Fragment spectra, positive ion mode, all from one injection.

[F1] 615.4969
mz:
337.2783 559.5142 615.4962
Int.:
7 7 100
Ion formula probably C37H68NaO5+. A better scan would help confirm this. tR 727 s.

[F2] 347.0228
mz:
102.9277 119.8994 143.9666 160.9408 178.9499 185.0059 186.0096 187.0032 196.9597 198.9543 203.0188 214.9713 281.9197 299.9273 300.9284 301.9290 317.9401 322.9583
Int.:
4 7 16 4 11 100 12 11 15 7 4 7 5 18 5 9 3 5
Likely inorganic or metal-containing ion. Confidence 0.65. tR 237 s.

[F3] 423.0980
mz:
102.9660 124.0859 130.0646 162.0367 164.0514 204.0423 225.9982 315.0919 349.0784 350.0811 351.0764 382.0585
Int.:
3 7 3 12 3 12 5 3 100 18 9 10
By mass alone: 124.0859 C6H10N3+. Formula candidates: C20H20N2NaO5S+ (94% of fragment height). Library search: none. tR 378 s.

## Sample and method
Source given for the study: food metagenome
Acquired on: maXis
Study design: A reference collection of about 3500 food and beverage samples from the Global FoodOmics Project, analysed by untargeted LC-MS/MS to support a food-specific spectral search tool. The runs are not arranged as a controlled experiment with comparison groups.
Preparation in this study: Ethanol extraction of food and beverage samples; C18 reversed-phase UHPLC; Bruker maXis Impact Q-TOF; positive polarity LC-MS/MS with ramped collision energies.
Material: food and beverage
Extract: ethanol
Method: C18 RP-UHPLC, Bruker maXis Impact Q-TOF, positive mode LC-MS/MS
Study: Global Foodomics dataset 3500
